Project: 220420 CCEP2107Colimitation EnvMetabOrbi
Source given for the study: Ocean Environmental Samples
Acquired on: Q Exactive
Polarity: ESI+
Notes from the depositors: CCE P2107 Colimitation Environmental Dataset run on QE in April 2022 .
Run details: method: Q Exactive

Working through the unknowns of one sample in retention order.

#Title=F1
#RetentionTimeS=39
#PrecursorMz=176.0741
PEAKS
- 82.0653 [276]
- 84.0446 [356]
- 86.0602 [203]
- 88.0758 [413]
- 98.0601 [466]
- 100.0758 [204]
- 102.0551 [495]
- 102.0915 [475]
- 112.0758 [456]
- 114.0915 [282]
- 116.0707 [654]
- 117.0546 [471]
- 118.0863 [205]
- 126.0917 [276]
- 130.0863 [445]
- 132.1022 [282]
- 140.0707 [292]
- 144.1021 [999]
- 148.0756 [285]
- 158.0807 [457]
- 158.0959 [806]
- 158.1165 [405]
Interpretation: Ion formula probably C7H14NO2S+. Confidence 0.59.
Peaks: 82.0653 = C5H8N+ (loss of C2H6O2S); 84.0446 = C4H6NO+ (loss of C3H8OS); 86.0602 = C4H8NO+ (loss of C3H6OS); 88.0758 = C4H10NO+ (loss of C3H4OS); 98.0601 = C5H8NO+ (loss of C2H6OS); 100.0758 = C5H10NO+ (loss of C2H4OS); 102.0551 = C4H8NO2+ (loss of C3H6S); 102.0915 = C5H12NO+ (loss of C2H2OS); 112.0758 = C6H10NO+ (loss of CH4OS); 114.0915 = C6H12NO+ (loss of CH2OS); 116.0707 = C5H10NO2+ (loss of C2H4S); 118.0863 = C5H12NO2+ (loss of C2H2S); 126.0917 = C7H12NO+ (loss of H2OS); 130.0863 = C6H12NO2+ (loss of CH2S); 132.1022 = C6H14NO2+ (loss of CS); 140.0707 = C7H10NO2+ (loss of H4S); 144.1021 = C7H14NO2+ (loss of S)

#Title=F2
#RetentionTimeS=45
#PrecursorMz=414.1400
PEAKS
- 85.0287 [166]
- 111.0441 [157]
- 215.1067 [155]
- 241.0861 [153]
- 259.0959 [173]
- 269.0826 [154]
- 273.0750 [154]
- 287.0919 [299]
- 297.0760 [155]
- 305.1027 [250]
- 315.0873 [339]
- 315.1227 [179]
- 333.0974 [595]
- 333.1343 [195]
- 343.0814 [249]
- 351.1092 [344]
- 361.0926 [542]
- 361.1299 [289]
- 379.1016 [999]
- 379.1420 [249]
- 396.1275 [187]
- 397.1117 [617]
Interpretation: C18H24NO10+; most likely C18H20O10 as [M+NH4]+. No structure assigned. Confidence 0.87.
Peaks: 85.0287 = C4H5O2+; 111.0441 = C6H7O2+; 215.1067 = C14H15O2+; 241.0861 = C15H13O3+; 259.0959 = C15H15O4+; 287.0919 = C16H15O5+; 297.0760 = C17H13O5+; 305.1027 = C16H17O6+; 315.0873 = C17H15O6+ (loss of CH9NO4); 333.0974 = C17H17O7+ (loss of CH7NO3); 343.0814 = C18H15O7+ (loss of H9NO3); 361.0926 = C18H17O8+ (loss of 2 H2O + NH3)

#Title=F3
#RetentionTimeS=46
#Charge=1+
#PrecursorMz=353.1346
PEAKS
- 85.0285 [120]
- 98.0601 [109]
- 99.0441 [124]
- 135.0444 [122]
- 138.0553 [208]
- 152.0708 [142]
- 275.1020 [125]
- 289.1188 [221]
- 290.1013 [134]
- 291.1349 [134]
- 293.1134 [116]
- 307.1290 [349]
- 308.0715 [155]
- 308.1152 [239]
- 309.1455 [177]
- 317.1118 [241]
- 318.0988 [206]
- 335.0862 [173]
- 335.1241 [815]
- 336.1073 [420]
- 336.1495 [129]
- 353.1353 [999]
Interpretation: Ion formula probably C16H21N2O7+. Confidence 0.60.
Peaks: 85.0285 = C4H5O2+; 98.0601 = C5H8NO+; 99.0441 = C5H7O2+; 135.0444 = C8H7O2+; 138.0553 = C7H8NO2+; 152.0708 = C8H10NO2+; 275.1020 = C14H15N2O4+ (loss of C2H6O3); 289.1188 = C15H17N2O4+ (loss of CH2O2 + H2O); 291.1349 = C15H19N2O4+ (loss of CH2O3); 293.1134 = C14H17N2O5+ (loss of C2H4O2); 307.1290 = C15H19N2O5+ (loss of CH2O2); 309.1455 = C15H21N2O5+ (loss of CO2); 335.1241 = C16H19N2O6+ (loss of H2O); 336.1073 = C16H18NO7+ (loss of NH3); 353.1353 = C16H21N2O7+ (precursor)

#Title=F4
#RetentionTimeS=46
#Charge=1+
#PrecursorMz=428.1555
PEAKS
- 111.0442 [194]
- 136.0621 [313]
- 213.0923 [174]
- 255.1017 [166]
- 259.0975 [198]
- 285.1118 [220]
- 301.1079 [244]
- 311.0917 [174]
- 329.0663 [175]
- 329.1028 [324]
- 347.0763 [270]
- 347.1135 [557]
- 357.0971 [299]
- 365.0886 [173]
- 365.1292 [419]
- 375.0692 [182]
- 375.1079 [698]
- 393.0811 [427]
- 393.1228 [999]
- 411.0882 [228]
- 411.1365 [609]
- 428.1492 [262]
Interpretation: C19H26NO10+; most likely C19H22O10 as [M+NH4]+. No structure assigned. Confidence 0.96.
Peaks: 111.0442 = C6H7O2+; 213.0923 = C14H13O2+; 255.1017 = C16H15O3+; 259.0975 = C15H15O4+; 285.1118 = C17H17O4+; 301.1079 = C17H17O5+; 311.0917 = C18H15O5+; 329.0663 = C17H13O7+ (loss of C2H13NO3); 329.1028 = C18H17O6+ (loss of CH9NO4); 347.0763 = C17H15O8+ (loss of C2H11NO2); 347.1135 = C18H19O7+ (loss of CH7NO3); 357.0971 = C19H17O7+ (loss of H9NO3); 375.1079 = C19H19O8+ (loss of 2 H2O + NH3)

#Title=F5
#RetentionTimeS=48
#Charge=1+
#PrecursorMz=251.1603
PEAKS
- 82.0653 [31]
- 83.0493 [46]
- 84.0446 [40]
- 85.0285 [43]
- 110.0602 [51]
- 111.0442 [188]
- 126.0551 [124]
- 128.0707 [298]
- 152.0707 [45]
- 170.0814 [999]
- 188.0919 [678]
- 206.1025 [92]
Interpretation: C10H23N2O5+; most likely C10H19NO5 as [M+NH4]+. No structure assigned. Likely class: Organooxygen compounds. Confidence 0.80.
Peaks: 83.0493 = C5H7O+; 84.0446 = C4H6NO+; 85.0285 = C4H5O2+; 110.0602 = C6H8NO+; 111.0442 = C6H7O2+; 126.0551 = C6H8NO2+; 128.0707 = C6H10NO2+; 152.0707 = C8H10NO2+ (loss of C2H13NO3); 170.0814 = C8H12NO3+ (loss of C2H11NO2); 188.0919 = C8H14NO4+ (loss of C2H9NO); 206.1025 = C8H16NO5+ (loss of C2H7N)

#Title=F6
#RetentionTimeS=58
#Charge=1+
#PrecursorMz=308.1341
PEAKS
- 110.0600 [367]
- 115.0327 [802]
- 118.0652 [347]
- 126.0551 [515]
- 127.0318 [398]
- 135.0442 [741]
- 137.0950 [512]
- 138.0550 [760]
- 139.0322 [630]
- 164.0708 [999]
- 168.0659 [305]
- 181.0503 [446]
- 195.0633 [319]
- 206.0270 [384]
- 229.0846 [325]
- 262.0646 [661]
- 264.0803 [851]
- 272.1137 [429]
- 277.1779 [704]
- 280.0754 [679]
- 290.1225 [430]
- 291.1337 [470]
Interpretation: Ion formula probably C12H22NO8+.

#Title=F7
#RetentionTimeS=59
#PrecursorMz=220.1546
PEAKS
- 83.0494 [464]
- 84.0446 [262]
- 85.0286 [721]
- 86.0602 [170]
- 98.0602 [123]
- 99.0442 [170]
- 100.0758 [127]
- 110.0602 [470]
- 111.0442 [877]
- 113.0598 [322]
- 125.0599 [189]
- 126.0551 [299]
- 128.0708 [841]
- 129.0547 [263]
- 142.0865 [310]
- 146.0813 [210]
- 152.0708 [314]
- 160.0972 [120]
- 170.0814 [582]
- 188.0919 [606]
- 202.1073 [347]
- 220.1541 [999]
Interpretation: C10H22NO4+; most likely C10H21NO4 as [M+H]+. No structure assigned. Confidence 0.79.
Peaks: 83.0494 = C5H7O+; 84.0446 = C4H6NO+; 85.0286 = C4H5O2+; 86.0602 = C4H8NO+; 98.0602 = C5H8NO+; 99.0442 = C5H7O2+; 100.0758 = C5H10NO+; 110.0602 = C6H8NO+; 111.0442 = C6H7O2+; 113.0598 = C6H9O2+; 125.0599 = C7H9O2+ (loss of C3H13NO2); 142.0865 = C7H12NO2+ (loss of C3H10O2); 146.0813 = C6H12NO3+ (loss of C4H10O); 160.0972 = C7H14NO3+ (loss of C3H8O); 220.1541 = C10H22NO4+ (precursor)

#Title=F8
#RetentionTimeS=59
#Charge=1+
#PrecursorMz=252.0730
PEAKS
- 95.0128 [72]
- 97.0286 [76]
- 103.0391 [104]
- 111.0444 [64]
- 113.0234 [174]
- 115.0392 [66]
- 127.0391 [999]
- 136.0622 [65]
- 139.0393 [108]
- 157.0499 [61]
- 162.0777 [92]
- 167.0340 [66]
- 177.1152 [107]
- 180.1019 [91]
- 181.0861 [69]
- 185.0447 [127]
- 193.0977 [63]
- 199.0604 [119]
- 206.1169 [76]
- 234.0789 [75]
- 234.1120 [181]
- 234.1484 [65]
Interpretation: Tentatively 2-(9H-purin-6-ylamino)butanedioic acid, O=C(O)CC(Nc1ncnc2[nH]cnc12)C(=O)O (C9H9N5O4, [M+H]+). Likely class: Carboxylic acids and derivatives. Confidence 0.52.
Structure candidates for C9H9N5O4 [M+H]+, most likely first: 2-(9H-purin-6-ylamino)butanedioic acid, O=C(O)CC(Nc1ncnc2[nH]cnc12)C(=O)O 0.52; something else 0.48
Peaks: 95.0128 = C5H3O2+; 97.0286 = C5H5O2+; 103.0391 = C4H7O3+; 111.0444 = C6H7O2+; 113.0234 = C5H5O3+; 115.0392 = C5H7O3+; 127.0391 = C6H7O3+; 136.0622 = C5H6N5+; 162.0777 = C7H8N5+ (loss of C2H2O4)
